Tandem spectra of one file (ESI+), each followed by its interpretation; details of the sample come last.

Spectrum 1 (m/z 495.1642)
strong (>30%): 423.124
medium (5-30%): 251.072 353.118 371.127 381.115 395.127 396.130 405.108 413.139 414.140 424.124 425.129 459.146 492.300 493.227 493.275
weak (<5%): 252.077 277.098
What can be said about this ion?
Tentative composition C27H27O9+. This ion alone may not settle the call. Retention 3.9 min.

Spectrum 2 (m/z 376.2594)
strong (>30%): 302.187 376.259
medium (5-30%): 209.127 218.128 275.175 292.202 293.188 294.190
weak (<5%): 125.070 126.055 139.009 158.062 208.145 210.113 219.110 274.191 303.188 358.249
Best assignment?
Precursor loses H2O to 358.249. Fragment formulas: 302.187 C17H24N3O2+, 292.202 C16H26N3O2+, 275.175 C16H23N2O2+. Likely CC(C)(C)C(=O)Nc1cc(NC(=O)C(C)(C)C)cc(NC(=O)C(C)(C)C)c1 (C21H33N3O3, [M+H]+). Likely class: Benzene and substituted derivatives. Retention 5.4 min.
Possible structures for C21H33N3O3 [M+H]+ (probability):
  CC(C)(C)C(=O)Nc1cc(NC(=O)C(C)(C)C)cc(NC(=O)C(C)(C)C)c1: 70%
  none of these: 30%

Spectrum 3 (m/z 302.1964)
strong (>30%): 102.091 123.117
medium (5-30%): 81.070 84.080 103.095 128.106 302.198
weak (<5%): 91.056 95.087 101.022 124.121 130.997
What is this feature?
Fragments: 128.106 C7H14NO+, 123.117 C9H15+, 102.091 C5H12NO+, 84.080 C5H10N+, 81.070 C6H9+. Tentatively CC1(C)CC(OC(=O)CCC(=O)O)CC(C)(C)N1CCO (C15H27NO5, [M+H]+). Retention 1.0 min.
Possible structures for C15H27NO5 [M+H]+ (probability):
  CC1(C)CC(OC(=O)CCC(=O)O)CC(C)(C)N1CCO: 65%
  CC1(C)CC(O)CC(C)(C)N1CCOC(=O)CCC(=O)O: 5%
  CCON1C(C)(C)CC(OC(=O)CCC(=O)O)CC1(C)C: 4%
  CC(O)N1C(C)(C)CC(OC(=O)CCC(=O)O)CC1(C)C: 3%
  none of these: 23%

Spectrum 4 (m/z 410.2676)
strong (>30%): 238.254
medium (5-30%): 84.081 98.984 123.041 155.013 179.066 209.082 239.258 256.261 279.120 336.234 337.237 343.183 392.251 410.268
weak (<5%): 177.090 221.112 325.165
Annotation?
Likely formula C19H40NO6P ([M+H]+, ion C19H41NO6P+). This scan alone may not settle the call. Retention 5.8 min.

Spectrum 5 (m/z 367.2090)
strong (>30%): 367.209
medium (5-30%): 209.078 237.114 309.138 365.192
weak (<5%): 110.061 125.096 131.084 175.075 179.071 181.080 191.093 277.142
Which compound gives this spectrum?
Tentative composition C18H32NaO6+. This scan alone may not settle the call. Retention 4.3 min.

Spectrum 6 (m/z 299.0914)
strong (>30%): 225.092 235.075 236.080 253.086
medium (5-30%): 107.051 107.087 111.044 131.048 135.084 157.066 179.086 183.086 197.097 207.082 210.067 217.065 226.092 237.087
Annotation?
Precursor loses CH2O2 to 253.086, CH2O2 + H2O to 235.075, C2H2O3 to 225.092. Likely formula C17H14O5 ([M+H]+, ion C17H15O5+). Retention 3.5 min.

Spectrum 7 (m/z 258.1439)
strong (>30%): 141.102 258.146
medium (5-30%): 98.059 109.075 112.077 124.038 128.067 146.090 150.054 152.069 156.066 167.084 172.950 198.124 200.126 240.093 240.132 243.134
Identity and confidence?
Precursor loses H2O to 240.132. Tentative composition C11H20N3O4+. This scan alone may not settle the call. Retention 0.3 min.

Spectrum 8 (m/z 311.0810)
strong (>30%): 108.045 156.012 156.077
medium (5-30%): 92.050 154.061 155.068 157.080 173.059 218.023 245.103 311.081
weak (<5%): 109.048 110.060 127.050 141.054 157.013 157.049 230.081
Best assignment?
Likely Sulfadimethoxine, COc1cc(NS(=O)(=O)c2ccc(N)cc2)nc(OC)n1 (C12H14N4O4S, [M+H]+). Likely class: Benzene and substituted derivatives. Retention 3.9 min.
Possible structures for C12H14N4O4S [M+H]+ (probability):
  Sulfadimethoxine, COc1cc(NS(=O)(=O)c2ccc(N)cc2)nc(OC)n1: 79%
  sulphamoprine, COc1cc(OC)nc(NS(=O)(=O)c2ccc(N)cc2)n1: 9%
  Sulfadoxine, COc1ncnc(NS(=O)(=O)c2ccc(N)cc2)c1OC: 5%
  none of these: 7%

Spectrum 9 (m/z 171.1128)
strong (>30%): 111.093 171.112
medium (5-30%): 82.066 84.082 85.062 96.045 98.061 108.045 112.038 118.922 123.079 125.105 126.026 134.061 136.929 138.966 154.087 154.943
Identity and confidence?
Precursor loses NH3 to 154.087, C2H4O2 to 111.093. Likely formula C8H14N2O2 ([M+H]+, ion C8H15N2O2+). Retention 0.3 min.

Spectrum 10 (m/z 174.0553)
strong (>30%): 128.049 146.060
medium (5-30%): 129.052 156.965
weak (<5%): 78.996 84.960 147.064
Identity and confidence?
Precursor loses CO to 146.060, CH2O2 to 128.049. Fragment formulas: 146.060 C9H8NO+, 128.049 C9H6N+. Tentatively 2-quinolinecarboxylic acid, O=C(O)c1ccc2ccccc2n1 (C10H7NO2, [M+H]+). Retention 1.4 min.
Possible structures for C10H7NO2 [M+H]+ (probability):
  2-quinolinecarboxylic acid, O=C(O)c1ccc2ccccc2n1: 64%
  none of these: 36%

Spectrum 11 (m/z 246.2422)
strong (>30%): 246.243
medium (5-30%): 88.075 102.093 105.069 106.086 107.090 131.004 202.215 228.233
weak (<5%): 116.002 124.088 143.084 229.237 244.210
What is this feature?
Ion formula C14H32NO2+; adduct and structure open. This scan alone may not settle the call. Retention 4.5 min.

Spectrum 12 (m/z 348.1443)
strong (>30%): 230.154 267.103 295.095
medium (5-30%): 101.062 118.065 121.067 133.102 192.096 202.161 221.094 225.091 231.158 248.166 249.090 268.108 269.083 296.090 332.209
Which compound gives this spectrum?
Ion formula C18H22NO6+; adduct and structure open. This scan alone may not settle the call. Retention 3.8 min.

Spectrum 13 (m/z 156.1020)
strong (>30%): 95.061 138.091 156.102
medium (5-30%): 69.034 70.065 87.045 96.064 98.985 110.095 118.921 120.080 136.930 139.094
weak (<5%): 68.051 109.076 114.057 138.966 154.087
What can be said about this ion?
Precursor loses H2O to 138.091, CH2O2 to 110.095. Likely formula C8H13NO2 ([M+H]+, ion C8H14NO2+). This scan alone may not settle the call. Retention 0.3 min.
Possible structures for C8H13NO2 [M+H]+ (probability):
  O=C(O)CCCN1C=CCC1 (in silico): 5%
  Laburninic acid, O=C(O)C1CCN2CCCC12: 5%
  none of these: 90%

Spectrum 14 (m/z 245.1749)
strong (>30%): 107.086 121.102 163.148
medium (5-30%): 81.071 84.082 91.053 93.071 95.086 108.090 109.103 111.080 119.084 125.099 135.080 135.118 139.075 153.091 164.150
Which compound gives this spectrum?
By mass alone: 95.086 C7H11+. Retention 3.3 min.

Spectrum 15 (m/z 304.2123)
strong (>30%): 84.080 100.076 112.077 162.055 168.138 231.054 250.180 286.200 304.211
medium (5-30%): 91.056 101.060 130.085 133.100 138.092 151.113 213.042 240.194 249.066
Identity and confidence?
Precursor loses 3 H2O to 250.180. Likely formula C15H29NO5 ([M+H]+, ion C15H30NO5+). Retention 3.1 min.
Possible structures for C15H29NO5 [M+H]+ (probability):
  O=C(O)CCCCCCCC(O)CNCCCCC(=O)O (in silico): 11%
  none of these: 89%

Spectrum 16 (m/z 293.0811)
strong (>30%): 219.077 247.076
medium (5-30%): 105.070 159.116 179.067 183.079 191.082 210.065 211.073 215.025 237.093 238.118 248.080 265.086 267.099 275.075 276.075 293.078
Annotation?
Precursor loses CH2O2 to 247.076. Likely formula C18H12O4 ([M+H]+, ion C18H13O4+). This scan alone may not settle the call. Retention 3.5 min.
Possible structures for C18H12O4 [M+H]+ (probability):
  Polyporic acid, O=C1C(O)=C(c2ccccc2)C(=O)C(O)=C1c1ccccc1: 9%
  Tanshinol A, Cc1coc2c1C(=O)C(=O)c1c-2ccc2c(CO)cccc12: 6%
  O=C1C(O)=CC2=COC(=O)C3C=CC(c4ccccc4)=C1C23: 5%
  2,3-bis(4-hydroxyphenyl)cyclohexa-2,5-diene-1,4-dione, O=C1C=CC(=O)C(c2ccc(O)cc2)=C1c1ccc(O)cc1: 3%
  none of these: 77%

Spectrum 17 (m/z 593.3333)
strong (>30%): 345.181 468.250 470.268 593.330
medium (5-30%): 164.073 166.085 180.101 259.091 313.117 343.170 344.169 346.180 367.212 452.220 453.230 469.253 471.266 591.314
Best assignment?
Tentatively Urobilinogen, CCC1=C(C)C(Cc2[nH]c(Cc3[nH]c(CC4NC(=O)C(C)=C4CC)c(C)c3CCC(=O)O)c(CCC(=O)O)c2C)NC1=O (C33H44N4O6, [M+H]+). Retention 4.1 min.
Possible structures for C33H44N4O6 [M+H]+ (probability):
  Urobilinogen, CCC1=C(C)C(Cc2[nH]c(Cc3[nH]c(CC4NC(=O)C(C)=C4CC)c(C)c3CCC(=O)O)c(CCC(=O)O)c2C)NC1=O: 57%
  CCC=C(C)C(Cc1[nH]c(C=C2N=C(CC3NC(=O)C(C)=C3CC)C(C)=C2CCC(=O)O)c(CCC(=O)O)c1C)NC=O: 4%
  CCC1=C(C)C(Cc2[nH]c(Cc3[nH]c(CC4NC(=O)C(CC)=C4C)c(C)c3CCC(=O)O)c(CCC(=O)O)c2C)NC1=O: 4%
  none of these: 35%

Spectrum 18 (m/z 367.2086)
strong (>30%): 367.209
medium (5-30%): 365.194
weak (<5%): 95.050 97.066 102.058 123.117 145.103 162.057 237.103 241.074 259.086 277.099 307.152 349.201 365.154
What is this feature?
Assigned ions: 307.152 C15H24NaO5+, 123.117 C9H15+, 97.066 C6H9O+, 95.050 C6H7O+. Tentative composition C18H32NaO6+. Retention 4.0 min.

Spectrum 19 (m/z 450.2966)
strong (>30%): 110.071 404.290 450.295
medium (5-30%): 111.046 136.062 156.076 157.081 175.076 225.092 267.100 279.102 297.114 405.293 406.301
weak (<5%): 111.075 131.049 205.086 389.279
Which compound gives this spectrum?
Precursor loses CH2O2 to 404.290. Tentative composition C24H40N3O5+. This scan alone may not settle the call. Retention 4.2 min.

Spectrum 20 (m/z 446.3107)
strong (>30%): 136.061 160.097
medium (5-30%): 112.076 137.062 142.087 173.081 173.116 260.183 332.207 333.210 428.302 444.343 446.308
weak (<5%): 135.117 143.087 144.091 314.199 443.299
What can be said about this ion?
By mass alone: 160.097 C7H14NO3+, 142.087 C7H12NO2+. Retention 4.3 min.

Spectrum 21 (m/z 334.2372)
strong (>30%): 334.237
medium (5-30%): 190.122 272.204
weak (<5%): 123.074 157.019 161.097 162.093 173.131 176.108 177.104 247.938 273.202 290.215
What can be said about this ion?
Ion formula C20H32NO3+; adduct and structure open. This scan alone may not settle the call. Retention 4.2 min.

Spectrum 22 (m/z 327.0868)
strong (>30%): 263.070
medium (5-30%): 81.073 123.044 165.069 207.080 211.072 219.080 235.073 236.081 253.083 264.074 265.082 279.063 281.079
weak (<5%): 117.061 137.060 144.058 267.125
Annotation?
Precursor loses CH2O2 + H2O to 263.070. Ion formula C18H15O6+; adduct and structure open. This scan alone may not settle the call. Retention 3.0 min.

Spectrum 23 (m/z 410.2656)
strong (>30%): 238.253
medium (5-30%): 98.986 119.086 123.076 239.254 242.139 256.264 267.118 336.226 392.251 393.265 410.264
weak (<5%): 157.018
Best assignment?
Probably LPE O-14:1, C19H40NO6P, as [M+H]+. Retention 5.9 min.

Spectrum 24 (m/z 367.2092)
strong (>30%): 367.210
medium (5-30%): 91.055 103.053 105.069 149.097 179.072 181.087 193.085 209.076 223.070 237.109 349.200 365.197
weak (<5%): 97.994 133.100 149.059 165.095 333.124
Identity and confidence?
Precursor loses H2O to 349.200. Tentative composition C18H32NaO6+. This scan alone may not settle the call. Retention 4.0 min.

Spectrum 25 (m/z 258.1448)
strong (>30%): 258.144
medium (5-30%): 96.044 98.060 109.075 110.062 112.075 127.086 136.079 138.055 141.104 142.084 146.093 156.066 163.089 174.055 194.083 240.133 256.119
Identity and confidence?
Precursor loses H2O to 240.133. Tentative composition C11H20N3O4+. Retention 0.4 min.

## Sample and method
Source: Ceratotherium simum simum
Acquired on: maXis
Study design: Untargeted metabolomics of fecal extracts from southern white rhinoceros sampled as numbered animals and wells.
Material: feces
Extract: methanol
Method: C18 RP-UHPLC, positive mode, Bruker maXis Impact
Project: SD Zoo - TheWilds - Maxis
MassIVE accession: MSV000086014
